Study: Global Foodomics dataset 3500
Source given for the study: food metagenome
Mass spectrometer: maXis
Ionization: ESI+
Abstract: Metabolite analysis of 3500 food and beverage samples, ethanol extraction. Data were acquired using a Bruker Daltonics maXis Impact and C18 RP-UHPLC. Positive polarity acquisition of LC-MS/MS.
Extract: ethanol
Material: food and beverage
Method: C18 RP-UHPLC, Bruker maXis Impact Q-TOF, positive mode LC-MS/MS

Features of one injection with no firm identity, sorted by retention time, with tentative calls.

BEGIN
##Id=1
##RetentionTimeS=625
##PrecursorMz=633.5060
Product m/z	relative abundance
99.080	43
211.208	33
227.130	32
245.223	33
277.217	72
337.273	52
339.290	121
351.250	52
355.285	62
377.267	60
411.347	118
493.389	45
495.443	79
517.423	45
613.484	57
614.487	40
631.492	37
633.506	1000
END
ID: Best ion formula, uncertain: C37H70NaO6+. Class: Glycerolipids. Estimated probability 0.66.
Peak formulas, by exact mass: 99.080: C6H11O+; 277.217: C18H29O2+; 339.290: C21H39O3+; 351.250: C19H36NaO4+; 355.285: C21H39O4+; 377.267: C21H38NaO4+; 495.443: C31H59O4+; 517.423: C31H58NaO4+; 633.506: C37H70NaO6+ precursor

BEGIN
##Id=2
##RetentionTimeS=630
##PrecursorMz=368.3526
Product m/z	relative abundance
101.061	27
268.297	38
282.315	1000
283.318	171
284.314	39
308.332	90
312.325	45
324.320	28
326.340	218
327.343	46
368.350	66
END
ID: Best ion formula, uncertain: C23H46NO2+. This scan alone may not settle the call. Estimated probability 0.82.
Peak formulas, by exact mass: 282.315: C19H40N+; 308.332: C21H42N+; 368.350: C23H46NO2+ precursor

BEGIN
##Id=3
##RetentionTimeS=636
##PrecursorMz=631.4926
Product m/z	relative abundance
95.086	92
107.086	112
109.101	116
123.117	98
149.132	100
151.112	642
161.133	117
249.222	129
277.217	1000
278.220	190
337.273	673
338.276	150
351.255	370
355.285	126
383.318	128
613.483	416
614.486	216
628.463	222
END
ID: Best ion formula, uncertain: C39H67O6+.
Peak formulas, by exact mass: 95.086: C7H11+; 107.086: C8H11+; 109.101: C8H13+; 123.117: C9H15+; 149.132: C11H17+; 151.112: C10H15O+; 161.133: C12H17+; 249.222: C17H29O+; 277.217: C18H29O2+; 337.273: C21H37O3+; 351.255: C21H35O4+; 355.285: C21H39O4+; 383.318: C23H43O4+; 613.483: C39H65O5+

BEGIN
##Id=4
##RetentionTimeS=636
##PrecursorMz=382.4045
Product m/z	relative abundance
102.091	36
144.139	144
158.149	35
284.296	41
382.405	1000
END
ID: Likely formula C25H51NO ([M+H]+, ion C25H52NO+). Estimated probability 0.83.
Peak formulas, by exact mass: 102.091: C5H12NO+; 144.139: C8H18NO+; 284.296: C18H38NO+; 382.405: C25H52NO+ precursor
Structure candidates for C25H51NO [M+H]+, most likely first: 0.43 N-heptyloctadecanamide, CCCCCCCCCCCCCCCCCC(=O)NCCCCCCC; 0.11 N-heptyl-16-methylheptadecanamide, CCCCCCCNC(=O)CCCCCCCCCCCCCCC(C)C; 0.04 N-(4,4-dimethylpentyl)octadecanamide, CCCCCCCCCCCCCCCCCC(=O)NCCCC(C)(C)C; 0.42 not listed

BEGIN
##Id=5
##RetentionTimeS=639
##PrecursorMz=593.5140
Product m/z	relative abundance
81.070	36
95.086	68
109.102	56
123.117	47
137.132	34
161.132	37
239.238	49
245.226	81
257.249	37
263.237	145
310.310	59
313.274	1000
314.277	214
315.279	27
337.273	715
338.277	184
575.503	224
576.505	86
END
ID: Best ion formula, uncertain: C37H69O5+.
Peak formulas, by exact mass: 95.086: C7H11+; 109.102: C8H13+; 123.117: C9H15+; 245.226: C18H29+; 263.237: C18H31O+; 313.274: C19H37O3+; 337.273: C21H37O3+; 575.503: C37H67O4+

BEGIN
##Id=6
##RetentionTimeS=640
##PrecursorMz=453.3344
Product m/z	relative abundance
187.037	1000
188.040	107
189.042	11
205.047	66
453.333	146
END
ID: Best ion formula, uncertain: C28H46NaO3+. Estimated probability 0.58.
Peak formulas, by exact mass: 187.037: C9H8NaO3+; 453.333: C28H46NaO3+ precursor
Structure candidates for C28H46O3 [M+Na]+, most likely first: 0.11 Cc1c(O)cc2c(c1C=O)OC(C)(CCCC(C)CCCC(C)CCCC(C)C)CC2; 0.10 Cc1cc(O)c(C=O)c2c1OC(C)(CCCC(C)CCCC(C)CCCC(C)C)CC2; 0.06 CC(=O)c1c(O)ccc2c1OC(C)(CCCC(C)CCCC(C)CCCC(C)C)CC2; 0.04 CC(=O)c1cc2c(cc1O)OC(C)(CCCC(C)CCCC(C)CCCC(C)C)CC2; 0.69 not listed

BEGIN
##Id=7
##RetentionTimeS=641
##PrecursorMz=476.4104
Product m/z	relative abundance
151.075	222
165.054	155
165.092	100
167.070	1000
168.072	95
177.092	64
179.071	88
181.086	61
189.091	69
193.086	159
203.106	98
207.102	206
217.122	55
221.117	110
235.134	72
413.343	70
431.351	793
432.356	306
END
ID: By mass alone: 165.092 C10H13O2+.

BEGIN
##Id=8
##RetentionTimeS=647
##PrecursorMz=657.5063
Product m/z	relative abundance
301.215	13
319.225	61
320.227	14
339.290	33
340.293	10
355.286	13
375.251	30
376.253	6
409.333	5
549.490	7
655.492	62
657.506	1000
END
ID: Ion formula C39H70NaO6+; adduct and structure open. Class: Glycerolipids. Estimated probability 0.97.
Peak formulas, by exact mass: 319.225: C18H32NaO3+; 339.290: C21H39O3+; 355.286: C21H39O4+; 375.251: C21H36NaO4+; 409.333: C25H45O4+; 549.490: C35H65O4+; 657.506: C39H70NaO6+ precursor

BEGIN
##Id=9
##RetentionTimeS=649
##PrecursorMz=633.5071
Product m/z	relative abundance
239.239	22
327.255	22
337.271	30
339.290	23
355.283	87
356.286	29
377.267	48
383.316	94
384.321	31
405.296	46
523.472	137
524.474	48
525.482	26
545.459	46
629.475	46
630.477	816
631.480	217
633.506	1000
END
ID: Best ion formula, uncertain: C37H70NaO6+.

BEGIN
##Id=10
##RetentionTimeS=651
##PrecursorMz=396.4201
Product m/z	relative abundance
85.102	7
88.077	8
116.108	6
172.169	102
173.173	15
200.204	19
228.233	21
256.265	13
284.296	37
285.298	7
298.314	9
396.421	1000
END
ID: Tentatively N-octyloctadecanamide, CCCCCCCCCCCCCCCCCC(=O)NCCCCCCCC or a related isomer (C26H53NO, [M+H]+). Class: Fatty Acyls. Estimated probability 0.52.
Peak formulas, by exact mass: 85.102: C6H13+; 116.108: C6H14NO+; 172.169: C10H22NO+; 228.233: C14H30NO+; 284.296: C18H38NO+; 396.421: C26H54NO+ precursor
Structure candidates for C26H53NO [M+H]+, most likely first: 0.13 N-octyloctadecanamide, CCCCCCCCCCCCCCCCCC(=O)NCCCCCCCC; 0.12 N-hexadecyldecanamide, CCCCCCCCCCCCCCCCNC(=O)CCCCCCCCC; 0.07 16-methyl-N-octylheptadecanamide, CCCCCCCCNC(=O)CCCCCCCCCCCCCCC(C)C; 0.04 N,N-dioctyldecanamide, CCCCCCCCCC(=O)N(CCCCCCCC)CCCCCCCC; 0.64 not listed

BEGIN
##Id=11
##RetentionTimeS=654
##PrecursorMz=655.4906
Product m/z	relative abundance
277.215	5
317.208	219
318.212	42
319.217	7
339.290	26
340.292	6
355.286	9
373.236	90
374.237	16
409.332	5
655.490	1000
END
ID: Best ion formula, uncertain: C39H68NaO6+.
Peak formulas, by exact mass: 317.208: C18H30NaO3+; 339.290: C21H39O3+; 373.236: C21H34NaO4+; 655.490: C39H68NaO6+ precursor

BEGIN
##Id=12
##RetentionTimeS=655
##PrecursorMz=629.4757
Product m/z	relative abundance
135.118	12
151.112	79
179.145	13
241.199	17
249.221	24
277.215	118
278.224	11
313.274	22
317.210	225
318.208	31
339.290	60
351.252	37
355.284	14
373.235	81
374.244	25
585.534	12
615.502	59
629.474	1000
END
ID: Best ion formula, uncertain: C37H66NaO6+.
Peak formulas, by exact mass: 135.118: C10H15+; 151.112: C10H15O+; 249.221: C17H29O+; 277.215: C16H30NaO2+; 313.274: C19H37O3+; 317.210: C18H30NaO3+; 339.290: C21H39O3+; 373.235: C21H34NaO4+; 374.244: C21H35NaO4+•; 629.474: C37H66NaO6+ precursor

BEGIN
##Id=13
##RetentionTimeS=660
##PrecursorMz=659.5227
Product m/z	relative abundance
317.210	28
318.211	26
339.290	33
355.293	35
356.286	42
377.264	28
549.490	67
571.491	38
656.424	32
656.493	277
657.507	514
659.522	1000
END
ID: Ion formula C39H72NaO6+; adduct and structure open. This scan alone may not settle the call.

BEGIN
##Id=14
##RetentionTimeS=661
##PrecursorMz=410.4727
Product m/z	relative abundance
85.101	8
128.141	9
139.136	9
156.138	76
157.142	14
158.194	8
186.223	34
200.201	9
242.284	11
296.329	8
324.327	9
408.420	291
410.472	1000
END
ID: Best ion formula, uncertain: C28H60N+. This scan alone may not settle the call.

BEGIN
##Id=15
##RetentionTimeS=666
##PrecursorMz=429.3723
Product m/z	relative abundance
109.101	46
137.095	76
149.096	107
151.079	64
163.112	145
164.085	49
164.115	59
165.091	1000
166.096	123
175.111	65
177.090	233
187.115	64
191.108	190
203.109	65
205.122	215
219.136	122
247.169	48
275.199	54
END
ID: Best ion formula, uncertain: C29H49O2+. Estimated probability 0.58.
Peak formulas, by exact mass: 109.101: C8H13+; 137.095: C9H13O+; 149.096: C10H13O+; 163.112: C11H15O+; 165.091: C10H13O2+; 177.090: C11H13O2+; 205.122: C13H17O2+; 247.169: C16H23O2+
Structure candidates, most likely first: 0.30 Cc1c(C)c2c(c(C)c1O)C=CC(C)(CCCC(C)CCCC(C)CCCC(C)C)O2 as [M+H]+; 0.07 Tocopherylquinone, CC1=C(C)C(=O)C(CCC(C)(O)CCCC(C)CCCC(C)CCCC(C)C)=C(C)C1=O as [M+H-H2O]+; 0.63 not listed

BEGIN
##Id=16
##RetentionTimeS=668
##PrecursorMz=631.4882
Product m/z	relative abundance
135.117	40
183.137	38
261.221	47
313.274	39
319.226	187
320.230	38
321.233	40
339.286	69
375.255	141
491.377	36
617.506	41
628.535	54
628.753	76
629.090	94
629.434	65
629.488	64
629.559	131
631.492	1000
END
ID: Best ion formula, uncertain: C37H68NaO6+. This scan alone may not settle the call.

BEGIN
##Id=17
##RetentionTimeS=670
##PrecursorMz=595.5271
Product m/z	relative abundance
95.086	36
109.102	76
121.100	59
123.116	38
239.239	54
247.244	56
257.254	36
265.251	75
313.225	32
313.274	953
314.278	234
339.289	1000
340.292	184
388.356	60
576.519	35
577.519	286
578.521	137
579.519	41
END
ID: Neutral losses: H2O to 577.519. Ranked ion formulas (unconfirmed): C37H71O5+ (47% of fragment height). If right, neutral C37H70O5, [M+H]+. Assuming C37H71O5+: assigned ions: 577.519 C37H69O4+, 339.289 C21H39O3+, 313.274 C19H37O3+, 109.102 C8H13+. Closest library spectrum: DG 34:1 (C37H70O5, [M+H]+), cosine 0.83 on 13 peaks; too weak to name it.

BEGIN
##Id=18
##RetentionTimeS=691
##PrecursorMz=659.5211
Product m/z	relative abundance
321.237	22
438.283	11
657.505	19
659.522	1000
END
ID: Ion formula C39H72NaO6+; adduct and structure open. This scan alone may not settle the call.

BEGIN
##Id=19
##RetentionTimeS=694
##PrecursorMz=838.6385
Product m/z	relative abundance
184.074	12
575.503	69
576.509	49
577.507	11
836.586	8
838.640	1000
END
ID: Tentatively the lipid HexCer 40:1;O4 (C46H89NO10, [M+Na]+). This ion alone may not settle the call. Estimated probability 0.62.

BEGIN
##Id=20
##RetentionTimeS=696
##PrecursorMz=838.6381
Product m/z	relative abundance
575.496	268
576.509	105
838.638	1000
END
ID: Ion formula C46H89NNaO10+; adduct and structure open. This ion alone may not settle the call.

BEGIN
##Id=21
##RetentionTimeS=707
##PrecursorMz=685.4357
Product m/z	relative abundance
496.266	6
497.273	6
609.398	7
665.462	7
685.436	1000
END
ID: Best ion formula, uncertain: C42H63NaO4P+. This ion alone may not settle the call.

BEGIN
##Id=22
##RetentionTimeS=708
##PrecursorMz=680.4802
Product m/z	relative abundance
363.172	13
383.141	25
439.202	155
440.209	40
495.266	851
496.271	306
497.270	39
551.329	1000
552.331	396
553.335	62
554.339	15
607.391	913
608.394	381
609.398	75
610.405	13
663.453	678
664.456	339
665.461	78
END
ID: Likely Tris(2,4-di-tert-butylphenyl)phosphate, CC(C)(C)c1ccc(OP(=O)(Oc2ccc(C(C)(C)C)cc2C(C)(C)C)Oc2ccc(C(C)(C)C)cc2C(C)(C)C)c(C(C)(C)C)c1 (C42H63O4P, [M+NH4]+). Class: Organic phosphoric acids and derivatives. Estimated probability 0.80.
Peak formulas, by exact mass: 439.202: C26H32O4P+; 495.266: C30H40O4P+; 551.329: C34H48O4P+; 607.391: C38H56O4P+; 663.453: C42H64O4P+
Structure candidates for C42H63O4P [M+NH4]+, most likely first: 0.80 Tris(2,4-di-tert-butylphenyl)phosphate, CC(C)(C)c1ccc(OP(=O)(Oc2ccc(C(C)(C)C)cc2C(C)(C)C)Oc2ccc(C(C)(C)C)cc2C(C)(C)C)c(C(C)(C)C)c1; 0.20 not listed

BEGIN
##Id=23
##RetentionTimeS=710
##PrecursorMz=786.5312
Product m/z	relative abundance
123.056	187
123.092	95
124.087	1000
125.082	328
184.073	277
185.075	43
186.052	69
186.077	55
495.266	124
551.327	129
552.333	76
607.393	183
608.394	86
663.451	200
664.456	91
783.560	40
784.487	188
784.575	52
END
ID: Best ion formula, uncertain: C42H77NO10P+. This scan alone may not settle the call. Some main peaks are unassigned, so the spectrum may be mixed.

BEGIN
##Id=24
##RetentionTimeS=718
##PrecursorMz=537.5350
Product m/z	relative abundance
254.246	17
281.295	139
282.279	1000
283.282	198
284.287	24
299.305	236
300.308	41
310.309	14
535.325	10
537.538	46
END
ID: Tentatively N-[2-(hexadecanoylamino)ethyl]hexadecanamide, CCCCCCCCCCCCCCCC(=O)NCCNC(=O)CCCCCCCCCCCCCCC or a related isomer (C34H68N2O2, [M+H]+). Class: Fatty Acyls. Estimated probability 0.68.
Peak formulas, by exact mass: 281.295: C18H37N2+; 282.279: C18H36NO+; 299.305: C18H39N2O+; 537.538: C34H69N2O2+ precursor
Structure candidates for C34H68N2O2 [M+H]+, most likely first: 0.68 N-[2-(hexadecanoylamino)ethyl]hexadecanamide, CCCCCCCCCCCCCCCC(=O)NCCNC(=O)CCCCCCCCCCCCCCC; 0.32 not listed

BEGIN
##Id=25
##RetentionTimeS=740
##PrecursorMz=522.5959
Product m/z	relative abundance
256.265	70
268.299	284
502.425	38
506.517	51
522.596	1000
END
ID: Ion formula C36H76N+; adduct and structure open. Class: Organonitrogen compounds. This scan alone may not settle the call. Estimated probability 0.92.
Peak formulas, by exact mass: 268.299: C18H38N+; 522.596: C36H76N+ precursor
